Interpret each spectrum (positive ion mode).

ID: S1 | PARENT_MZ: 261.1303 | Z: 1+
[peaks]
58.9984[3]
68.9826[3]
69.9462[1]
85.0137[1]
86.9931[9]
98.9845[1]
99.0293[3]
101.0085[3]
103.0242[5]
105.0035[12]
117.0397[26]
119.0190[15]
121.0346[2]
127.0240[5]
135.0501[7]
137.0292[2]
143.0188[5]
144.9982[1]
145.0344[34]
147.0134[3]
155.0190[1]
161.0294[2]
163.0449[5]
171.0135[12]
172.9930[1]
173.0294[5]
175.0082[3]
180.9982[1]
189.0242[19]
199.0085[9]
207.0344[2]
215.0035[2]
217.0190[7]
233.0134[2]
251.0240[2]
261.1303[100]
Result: Ion formula probably C10H22NaO6+. Another ion of the same compound would help confirm this. It comes off at 0.5 min.

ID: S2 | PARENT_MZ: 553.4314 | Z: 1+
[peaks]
70.8793[3]
87.0446[3]
89.0601[100] [C4H9O2+]
133.0860[63]
177.1122[18]
257.0574[2]
371.2264[10]
387.6539[2]
499.8634[2]
525.8480[2]
Result: Likely formula C29H60O9 ([M+H]+, ion C29H61O9+). Estimated probability 0.82. It comes off at 0.5 min.
Structure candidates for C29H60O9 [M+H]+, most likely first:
CCCCCCCCCCCC(C)OCCOCCOCCOCCOCCOCCOCCOCCO: 0.14
CCCCCCCCCCCCCOCCOCCOCCOCCOCCOCCOCCOCCO: 0.11
none of these: 0.75

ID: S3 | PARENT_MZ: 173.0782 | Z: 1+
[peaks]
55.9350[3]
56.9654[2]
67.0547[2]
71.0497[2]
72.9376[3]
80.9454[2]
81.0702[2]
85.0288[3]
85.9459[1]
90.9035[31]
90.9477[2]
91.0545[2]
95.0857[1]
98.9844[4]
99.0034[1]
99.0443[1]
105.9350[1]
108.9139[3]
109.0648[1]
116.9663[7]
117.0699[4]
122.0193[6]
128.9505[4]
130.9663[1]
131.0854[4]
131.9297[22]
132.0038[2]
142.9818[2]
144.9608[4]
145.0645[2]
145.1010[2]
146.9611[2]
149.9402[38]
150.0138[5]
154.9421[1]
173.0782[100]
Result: Reads as inorganic or metal-containing ion. A better scan would help confirm this. Estimated probability 0.78. It comes off at 0.6 min.

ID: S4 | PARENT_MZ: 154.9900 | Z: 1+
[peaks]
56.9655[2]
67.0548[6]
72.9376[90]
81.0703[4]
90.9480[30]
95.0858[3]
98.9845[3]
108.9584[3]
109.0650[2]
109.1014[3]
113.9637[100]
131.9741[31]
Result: Reads as inorganic or metal-containing ion. Estimated probability 0.80. It comes off at 0.7 min.

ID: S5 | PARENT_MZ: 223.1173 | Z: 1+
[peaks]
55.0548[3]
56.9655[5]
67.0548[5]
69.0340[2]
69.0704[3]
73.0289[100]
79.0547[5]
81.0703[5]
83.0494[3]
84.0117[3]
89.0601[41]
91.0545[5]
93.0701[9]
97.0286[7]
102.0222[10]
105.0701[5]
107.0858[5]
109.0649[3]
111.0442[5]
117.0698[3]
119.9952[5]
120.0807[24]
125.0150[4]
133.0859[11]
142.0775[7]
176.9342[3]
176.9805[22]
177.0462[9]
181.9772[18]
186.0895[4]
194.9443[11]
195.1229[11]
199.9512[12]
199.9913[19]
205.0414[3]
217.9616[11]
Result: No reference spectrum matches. Candidate ion formulas, none certain: C9H19O6+ (51% of fragment height). Precursor loses CO to 195.1229. By mass alone: 120.0807 C8H10N+, 107.0858 C8H11+, 91.0545 C7H7+, 89.0601 C4H9O2+, 81.0703 C6H9+, 73.0289 C3H5O2+, 67.0548 C5H7+. Possible markers: 120.0807 (phenylalanine immonium), 89.0601 (polyethylene glycol unit). It comes off at 0.7 min.

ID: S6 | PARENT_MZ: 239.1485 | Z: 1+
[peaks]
89.0600[100] [C4H9O2+]
117.9595[2]
125.0152[9]
126.0185[10]
133.0858[41]
151.0964[3]
177.1120[5]
180.0654[5]
195.1225[3]
208.0601[5]
221.0918[7]
239.1479[10] [precursor]
Result: Likely pentaethylene glycol, OCCOCCOCCOCCOCCO or a close isomer (C10H22O6, [M+H]+). Class: Organooxygen compounds. Estimated probability 0.81. It comes off at 0.9 min.
Structure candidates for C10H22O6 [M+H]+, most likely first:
pentaethylene glycol, OCCOCCOCCOCCOCCO: 0.41
none of these: 0.59

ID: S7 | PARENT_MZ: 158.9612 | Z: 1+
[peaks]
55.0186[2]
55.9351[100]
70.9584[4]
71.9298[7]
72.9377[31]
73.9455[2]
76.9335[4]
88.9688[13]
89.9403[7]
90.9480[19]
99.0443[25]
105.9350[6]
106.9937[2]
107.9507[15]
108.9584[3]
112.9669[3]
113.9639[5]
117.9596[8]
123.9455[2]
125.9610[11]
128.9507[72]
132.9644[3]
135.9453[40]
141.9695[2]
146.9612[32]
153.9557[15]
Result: Reads as inorganic or metal-containing ion. Estimated probability 0.80. It comes off at 0.9 min.

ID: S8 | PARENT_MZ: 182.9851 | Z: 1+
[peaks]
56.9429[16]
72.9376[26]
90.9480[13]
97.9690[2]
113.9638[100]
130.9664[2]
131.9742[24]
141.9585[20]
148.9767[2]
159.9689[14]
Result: Reads as inorganic or metal-containing ion. Estimated probability 0.80. It comes off at 1.0 min.

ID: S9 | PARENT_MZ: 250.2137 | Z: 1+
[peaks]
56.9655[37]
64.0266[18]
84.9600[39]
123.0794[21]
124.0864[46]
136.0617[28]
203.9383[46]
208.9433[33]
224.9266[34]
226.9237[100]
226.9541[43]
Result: Ion formula C14H29NNaO+; adduct and structure open. Another ion of the same compound would help confirm this. It comes off at 1.1 min.

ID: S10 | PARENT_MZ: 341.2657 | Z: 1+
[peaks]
55.0549[1] [C4H7+]
57.0342[4] [C3H5O+]
57.0706[14] [C4H9+]
67.0547[4] [C5H7+]
69.0704[4] [C5H9+]
71.0861[8] [C5H11+]
72.9375[1]
81.0707[4] [C6H9+]
83.0858[3] [C6H11+]
84.9599[1]
85.1016[5] [C6H13+]
89.0599[2]
91.0545[1] [C7H7+]
95.0858[5] [C7H11+]
97.1015[3] [C7H13+]
103.0388[1]
109.0285[1]
109.1013[3] [C8H13+]
111.1170[1] [C8H15+]
126.0545[1]
127.0398[1]
137.1328[1] [C10H17+]
237.9075[1]
285.2786[1]
286.1784[1]
317.8652[1]
341.2651[100] [precursor]
Result: Tentatively Triethylene Glycol Monododecyl Ether, CCCCCCCCCCCCOCCOCCOCCO or a related isomer (C18H38O4, [M+Na]+). Another ion of the same compound would help confirm this. Estimated probability 0.53. It comes off at 1.3 min.

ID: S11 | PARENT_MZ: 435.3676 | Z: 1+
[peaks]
57.0705[4] [C4H9+]
63.9624[2]
87.0438[2]
89.0601[100]
133.0857[58]
151.0963[5] [C6H15O4+]
177.1120[4]
190.7950[2]
195.1227[4]
239.1485[55] [C10H23O6+]
258.9415[2]
275.0031[2]
284.7160[2]
378.1536[2]
388.7504[2]
Result: Tentatively CCCCCCCCCCCCCCOCCOCCOCCOCCOCCO or a related isomer (C24H50O6, [M+H]+). Estimated probability 0.52. It comes off at 1.3 min.
Structure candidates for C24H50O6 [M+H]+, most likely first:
CCCCCCCCCCCCCCOCCOCCOCCOCCOCCO: 0.33
CCCCCCCCCCCCC(C)OCCOCCOCCOCCOCCO (in silico): 0.03
none of these: 0.64

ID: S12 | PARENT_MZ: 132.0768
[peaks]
86.0968[14]
87.0557[5] [C3H7N2O+ (CH3NO lost)]
90.0553[100] [C3H8NO2+ (CH2N2 lost)]
90.9036[5]
99.0035[9]
114.0664[2]
122.0193[16]
132.0766[50] [precursor]
Result: Likely Creatine, CN(CC(=O)O)C(=N)N or a close isomer (C4H9N3O2, [M+H]+). Estimated probability 0.83. It comes off at 1.3 min.
Structure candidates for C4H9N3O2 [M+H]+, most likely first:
Creatine, CN(CC(=O)O)C(=N)N: 0.44
none of these: 0.56

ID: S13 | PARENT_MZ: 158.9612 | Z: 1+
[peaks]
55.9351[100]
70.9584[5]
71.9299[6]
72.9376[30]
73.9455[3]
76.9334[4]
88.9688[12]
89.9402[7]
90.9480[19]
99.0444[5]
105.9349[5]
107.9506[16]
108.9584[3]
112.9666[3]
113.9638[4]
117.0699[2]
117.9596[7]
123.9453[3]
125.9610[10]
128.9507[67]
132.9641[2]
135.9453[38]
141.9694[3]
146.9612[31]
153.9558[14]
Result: Reads as inorganic or metal-containing ion. Estimated probability 0.80. It comes off at 1.3 min.

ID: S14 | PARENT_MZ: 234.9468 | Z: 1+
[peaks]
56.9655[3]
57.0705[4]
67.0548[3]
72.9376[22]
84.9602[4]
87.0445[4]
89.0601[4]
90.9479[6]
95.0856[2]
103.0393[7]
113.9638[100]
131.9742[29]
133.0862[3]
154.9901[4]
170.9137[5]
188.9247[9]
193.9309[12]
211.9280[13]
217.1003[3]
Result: Reads as inorganic or metal-containing ion. Estimated probability 0.80. It comes off at 1.3 min.

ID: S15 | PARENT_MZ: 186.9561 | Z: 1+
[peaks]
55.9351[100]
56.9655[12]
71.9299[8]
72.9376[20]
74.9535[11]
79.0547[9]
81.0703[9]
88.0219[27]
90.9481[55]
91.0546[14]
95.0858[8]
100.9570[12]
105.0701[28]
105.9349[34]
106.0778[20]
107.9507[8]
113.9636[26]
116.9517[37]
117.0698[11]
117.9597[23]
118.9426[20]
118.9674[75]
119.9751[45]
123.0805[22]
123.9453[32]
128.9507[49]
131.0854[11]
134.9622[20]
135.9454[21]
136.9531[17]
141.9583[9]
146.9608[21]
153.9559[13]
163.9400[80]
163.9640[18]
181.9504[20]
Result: Reads as inorganic or metal-containing ion. Estimated probability 0.80. It comes off at 1.3 min.

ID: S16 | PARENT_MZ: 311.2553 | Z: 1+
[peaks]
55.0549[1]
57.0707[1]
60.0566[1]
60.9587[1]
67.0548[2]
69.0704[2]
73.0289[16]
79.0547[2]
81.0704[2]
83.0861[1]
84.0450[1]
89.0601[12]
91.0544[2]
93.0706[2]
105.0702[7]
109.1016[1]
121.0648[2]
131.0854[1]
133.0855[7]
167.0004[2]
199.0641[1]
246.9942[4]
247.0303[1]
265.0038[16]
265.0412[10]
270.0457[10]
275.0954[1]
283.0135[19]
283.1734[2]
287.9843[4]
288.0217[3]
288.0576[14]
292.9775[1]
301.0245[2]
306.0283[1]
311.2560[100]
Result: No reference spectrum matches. No confident formula. By mass alone: 109.1016 C8H13+, 105.0702 C8H9+, 93.0706 C7H9+, 91.0544 C7H7+, 89.0601 C4H9O2+, 84.0450 C4H6NO+, 83.0861 C6H11+, 81.0704 C6H9+, 79.0547 C6H7+, 73.0289 C3H5O2+, 69.0704 C5H9+, 67.0548 C5H7+, 55.0549 C4H7+. Possible markers: 89.0601 (polyethylene glycol unit). It comes off at 1.3 min.

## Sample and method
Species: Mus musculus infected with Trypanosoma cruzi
Acquired on: q-exactive plus
Health: chronic Chagas disease
Treatment: Trypanosoma cruzi infection
Material: left ventricle, inner wall
Dataset: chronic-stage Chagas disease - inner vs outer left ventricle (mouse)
